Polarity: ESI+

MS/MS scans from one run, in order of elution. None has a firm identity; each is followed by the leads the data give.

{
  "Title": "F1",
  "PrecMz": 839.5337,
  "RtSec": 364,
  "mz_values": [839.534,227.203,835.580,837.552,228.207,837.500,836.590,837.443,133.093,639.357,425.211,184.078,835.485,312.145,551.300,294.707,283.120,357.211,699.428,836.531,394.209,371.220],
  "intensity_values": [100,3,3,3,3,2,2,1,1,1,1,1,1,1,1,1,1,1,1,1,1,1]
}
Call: Best ion formula, uncertain: C40H80NaO16+. Another ion of the same compound would help confirm this.

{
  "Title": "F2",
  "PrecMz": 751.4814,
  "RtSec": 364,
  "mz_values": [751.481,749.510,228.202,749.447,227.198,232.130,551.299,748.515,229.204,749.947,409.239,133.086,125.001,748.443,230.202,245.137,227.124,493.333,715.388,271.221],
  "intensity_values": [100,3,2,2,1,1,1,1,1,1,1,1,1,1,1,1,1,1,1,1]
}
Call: Best ion formula, uncertain: C36H72NaO14+. A better scan would help confirm this.

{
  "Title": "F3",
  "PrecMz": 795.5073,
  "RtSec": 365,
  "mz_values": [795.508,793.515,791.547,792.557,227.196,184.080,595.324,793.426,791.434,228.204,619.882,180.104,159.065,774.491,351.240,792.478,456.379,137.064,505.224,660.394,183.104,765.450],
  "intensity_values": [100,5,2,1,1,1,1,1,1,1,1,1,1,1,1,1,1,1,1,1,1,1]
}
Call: Ion formula C38H76NaO15+; adduct and structure open. Another ion of the same compound would help confirm this.

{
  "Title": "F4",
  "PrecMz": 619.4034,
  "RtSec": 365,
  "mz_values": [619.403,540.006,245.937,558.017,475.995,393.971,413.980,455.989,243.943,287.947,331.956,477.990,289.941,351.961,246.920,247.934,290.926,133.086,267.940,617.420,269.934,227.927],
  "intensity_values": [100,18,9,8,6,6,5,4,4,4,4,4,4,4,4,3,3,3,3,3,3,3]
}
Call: Best ion formula, uncertain: C30H60NaO11+. A better scan would help confirm this.

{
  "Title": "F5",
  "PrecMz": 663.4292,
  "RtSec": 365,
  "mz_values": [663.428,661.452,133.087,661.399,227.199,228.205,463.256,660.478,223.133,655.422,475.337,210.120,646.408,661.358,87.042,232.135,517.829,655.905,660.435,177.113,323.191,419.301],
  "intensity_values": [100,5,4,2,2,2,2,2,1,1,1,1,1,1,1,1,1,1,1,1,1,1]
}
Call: Best ion formula, uncertain: C32H64NaO12+. Another ion of the same compound would help confirm this.

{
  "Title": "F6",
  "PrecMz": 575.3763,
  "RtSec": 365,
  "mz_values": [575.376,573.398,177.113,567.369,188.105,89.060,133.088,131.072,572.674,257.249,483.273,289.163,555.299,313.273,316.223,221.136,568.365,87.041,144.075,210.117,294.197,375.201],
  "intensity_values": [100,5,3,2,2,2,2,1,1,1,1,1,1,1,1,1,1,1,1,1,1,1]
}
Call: Best ion formula, uncertain: C28H56NaO10+.

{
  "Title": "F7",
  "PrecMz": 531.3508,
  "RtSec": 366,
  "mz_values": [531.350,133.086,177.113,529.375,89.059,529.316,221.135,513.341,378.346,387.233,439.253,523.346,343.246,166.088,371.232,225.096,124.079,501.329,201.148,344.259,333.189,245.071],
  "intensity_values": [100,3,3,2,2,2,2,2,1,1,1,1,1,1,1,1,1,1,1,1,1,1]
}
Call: Best ion formula, uncertain: C26H52NaO9+. Another ion of the same compound would help confirm this.

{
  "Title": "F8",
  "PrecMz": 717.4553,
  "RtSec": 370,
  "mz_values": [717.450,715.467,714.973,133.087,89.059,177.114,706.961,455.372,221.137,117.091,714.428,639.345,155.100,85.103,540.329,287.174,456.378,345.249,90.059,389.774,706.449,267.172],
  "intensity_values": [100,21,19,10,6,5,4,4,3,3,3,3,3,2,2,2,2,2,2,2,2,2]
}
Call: By mass alone: 117.091 C6H13O2+, 89.059 C4H9O2+. Commonly read as 89.059 (polyethylene glycol unit), though other structures fit.

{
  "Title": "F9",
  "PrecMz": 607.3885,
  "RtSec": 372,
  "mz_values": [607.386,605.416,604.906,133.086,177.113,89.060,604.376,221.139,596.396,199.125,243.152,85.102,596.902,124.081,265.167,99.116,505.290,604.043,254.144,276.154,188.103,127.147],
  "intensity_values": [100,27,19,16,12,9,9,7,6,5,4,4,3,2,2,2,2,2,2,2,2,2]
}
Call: By mass alone: 89.060 C4H9O2+. Commonly read as 89.060 (polyethylene glycol unit), though other structures fit.

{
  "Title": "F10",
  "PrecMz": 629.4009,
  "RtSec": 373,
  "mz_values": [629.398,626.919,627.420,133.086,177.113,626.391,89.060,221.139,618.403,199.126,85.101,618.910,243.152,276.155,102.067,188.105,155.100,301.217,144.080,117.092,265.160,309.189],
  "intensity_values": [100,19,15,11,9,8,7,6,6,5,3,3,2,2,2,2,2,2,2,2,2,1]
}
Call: By mass alone: 144.080 C10H10N+, 85.101 C6H13+.

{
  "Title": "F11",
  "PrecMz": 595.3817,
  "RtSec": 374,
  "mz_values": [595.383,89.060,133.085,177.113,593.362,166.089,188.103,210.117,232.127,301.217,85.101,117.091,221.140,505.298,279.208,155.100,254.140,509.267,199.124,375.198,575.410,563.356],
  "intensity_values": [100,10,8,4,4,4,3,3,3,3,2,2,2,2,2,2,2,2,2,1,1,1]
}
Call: Best ion formula, uncertain: C33H55O9+. A better scan would help confirm this.

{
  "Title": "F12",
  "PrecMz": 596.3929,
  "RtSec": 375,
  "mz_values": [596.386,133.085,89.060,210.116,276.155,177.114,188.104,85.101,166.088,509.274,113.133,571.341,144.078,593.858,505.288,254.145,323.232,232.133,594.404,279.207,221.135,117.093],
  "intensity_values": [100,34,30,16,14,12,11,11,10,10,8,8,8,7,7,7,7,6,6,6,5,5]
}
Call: By mass alone: 113.133 C8H17+, 89.060 C4H9O2+, 85.101 C6H13+. Commonly read as 89.060 (polyethylene glycol unit), though other structures fit.

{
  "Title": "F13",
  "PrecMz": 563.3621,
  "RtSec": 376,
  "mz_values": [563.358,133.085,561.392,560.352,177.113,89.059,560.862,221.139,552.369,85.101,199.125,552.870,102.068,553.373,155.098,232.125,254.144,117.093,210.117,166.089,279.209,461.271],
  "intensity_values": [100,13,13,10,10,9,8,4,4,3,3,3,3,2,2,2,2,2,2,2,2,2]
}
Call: By mass alone: 89.059 C4H9O2+, 85.101 C6H13+. Commonly read as 89.059 (polyethylene glycol unit), though other structures fit.

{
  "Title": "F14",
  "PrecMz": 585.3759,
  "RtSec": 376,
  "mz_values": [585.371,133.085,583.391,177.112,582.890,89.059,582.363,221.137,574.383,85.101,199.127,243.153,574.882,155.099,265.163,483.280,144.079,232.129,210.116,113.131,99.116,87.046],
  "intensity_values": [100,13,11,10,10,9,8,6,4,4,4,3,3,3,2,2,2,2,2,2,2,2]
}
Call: By mass alone: 99.116 C7H15+, 89.059 C4H9O2+, 85.101 C6H13+. Commonly read as 89.059 (polyethylene glycol unit), though other structures fit.

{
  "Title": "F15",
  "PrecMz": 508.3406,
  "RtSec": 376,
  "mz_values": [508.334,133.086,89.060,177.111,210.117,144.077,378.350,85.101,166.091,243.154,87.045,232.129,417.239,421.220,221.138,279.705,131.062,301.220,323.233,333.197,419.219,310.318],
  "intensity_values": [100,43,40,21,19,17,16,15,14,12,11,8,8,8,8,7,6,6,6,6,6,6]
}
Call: By mass alone: 89.060 C4H9O2+, 87.045 C4H7O2+, 85.101 C6H13+. Commonly read as 89.060 (polyethylene glycol unit), though other structures fit.
